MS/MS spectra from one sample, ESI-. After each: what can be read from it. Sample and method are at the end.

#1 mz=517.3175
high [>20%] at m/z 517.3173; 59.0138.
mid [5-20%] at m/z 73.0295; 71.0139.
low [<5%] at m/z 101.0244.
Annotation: Main product ions: 101.0244 C4H5O3-, 73.0295 C3H5O2-, 71.0139 C3H3O2-, 59.0138 C2H3O2-. Tentative composition C30H45O7-. Energy setting: 27.5.

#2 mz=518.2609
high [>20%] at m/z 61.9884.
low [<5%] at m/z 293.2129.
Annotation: Ranked ion formulas (unconfirmed): C24H40NO11- 0.76. Energy setting: 27.5.

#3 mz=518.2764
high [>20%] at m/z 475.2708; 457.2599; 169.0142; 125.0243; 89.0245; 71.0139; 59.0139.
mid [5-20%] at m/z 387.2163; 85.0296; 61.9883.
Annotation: Losses from the precursor: HNCO to 475.2708. Fragment formulas: 475.2708 C27H39O7-, 457.2599 C27H37O6-, 59.0139 C2H3O2-. Tentative composition C28H40NO8-. Energy setting: 27.5.

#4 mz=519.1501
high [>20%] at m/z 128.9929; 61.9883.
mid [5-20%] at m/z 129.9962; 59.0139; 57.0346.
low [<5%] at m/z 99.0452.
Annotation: Small ions: 59.0139 C2H3O2-, 57.0346 C3H5O-. Energy setting: 27.5.

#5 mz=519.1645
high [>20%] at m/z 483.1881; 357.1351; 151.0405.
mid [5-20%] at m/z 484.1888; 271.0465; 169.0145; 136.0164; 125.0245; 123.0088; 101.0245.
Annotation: Losses from the precursor: HCl to 483.1881. Small ions: 125.0245 C6H5O3-, 101.0245 C4H5O3-. Energy setting: 27.5.

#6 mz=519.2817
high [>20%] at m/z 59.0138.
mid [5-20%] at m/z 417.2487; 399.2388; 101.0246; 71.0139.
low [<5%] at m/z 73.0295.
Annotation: Assigned ions: 417.2487 C21H37O8-, 399.2388 C21H35O7-, 59.0138 C2H3O2-. Tentative composition C25H43O11-. Energy setting: 27.5.

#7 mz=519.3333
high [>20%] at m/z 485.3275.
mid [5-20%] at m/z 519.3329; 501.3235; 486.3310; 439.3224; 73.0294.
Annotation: Fragments: 501.3235 C30H45O6-, 439.3224 C29H43O3-, 73.0294 C3H5O2-. Likely formula C30H48O7 ([M-H]-, ion C30H47O7-). Energy setting: 27.5.

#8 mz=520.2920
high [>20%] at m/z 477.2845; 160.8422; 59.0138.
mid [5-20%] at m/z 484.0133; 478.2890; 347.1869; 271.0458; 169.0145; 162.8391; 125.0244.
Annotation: Small ions: 125.0244 C6H5O3-, 59.0138 C2H3O2-. Energy setting: 27.5.

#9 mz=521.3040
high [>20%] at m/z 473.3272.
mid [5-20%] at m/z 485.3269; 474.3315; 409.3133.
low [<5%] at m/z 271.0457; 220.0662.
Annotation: Likely formula C30H46O5 ([M+Cl]-, ion C30H46ClO5-). Energy setting: 27.5.
Possible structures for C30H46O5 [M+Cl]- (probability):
Quillaic acid, CC1(C)CCC2(C(=O)O)C(O)CC3(C)C(=CCC4C5(C)CCC(O)C(C)(C=O)C5CCC43C)C2C1 (0.12)
other (0.88)

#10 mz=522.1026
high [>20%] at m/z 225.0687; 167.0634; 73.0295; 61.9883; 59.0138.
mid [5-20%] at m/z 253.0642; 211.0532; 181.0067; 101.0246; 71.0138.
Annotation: Small ions: 101.0246 C4H5O3-, 73.0295 C3H5O2-, 59.0138 C2H3O2-. Ranked ion formulas (unconfirmed): C19H25NO14P- 0.39. Energy setting: 27.5.

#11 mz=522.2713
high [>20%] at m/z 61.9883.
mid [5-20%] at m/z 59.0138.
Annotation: Tentative composition C27H40NO9-. Energy setting: 27.5.

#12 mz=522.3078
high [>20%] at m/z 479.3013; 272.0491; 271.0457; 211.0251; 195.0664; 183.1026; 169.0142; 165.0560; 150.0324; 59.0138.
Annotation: Losses from the precursor: HNCO to 479.3013. Fragments: 195.0664 C10H11O4-, 165.0560 C9H9O3-, 59.0138 C2H3O2-. Tentative composition C28H44NO8-. Energy setting: 27.5.

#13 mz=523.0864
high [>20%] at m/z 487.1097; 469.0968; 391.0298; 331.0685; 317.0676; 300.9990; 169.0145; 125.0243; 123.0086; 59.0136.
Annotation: Losses from the precursor: HCl to 487.1097. Small ions: 125.0243 C6H5O3-, 59.0136 C2H3O2-. Energy setting: 27.5.

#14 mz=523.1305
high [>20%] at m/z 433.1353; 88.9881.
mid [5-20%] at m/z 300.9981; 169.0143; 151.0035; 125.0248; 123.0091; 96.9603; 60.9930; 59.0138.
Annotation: Fragment formulas: 433.1353 C18H25O12-, 169.0143 C7H5O5-, 125.0248 C6H5O3-, 88.9881 C2HO4-, 60.9930 CHO3-, 59.0138 C2H3O2-. Tentative composition C20H27O16-. Energy setting: 27.5.

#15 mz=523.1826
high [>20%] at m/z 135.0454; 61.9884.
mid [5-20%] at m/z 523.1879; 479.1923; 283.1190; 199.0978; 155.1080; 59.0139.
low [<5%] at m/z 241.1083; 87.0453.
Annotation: Small ions: 155.1080 C9H15O2-, 59.0139 C2H3O2-. Energy setting: 27.5.

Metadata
Organism listed for the study: Stachyurus yunnanensis
Mass spectrometer: Q Exactive
Dataset: Reference metabolome of Stachyurus yunnanensis, several tissues, redundant spectra removed
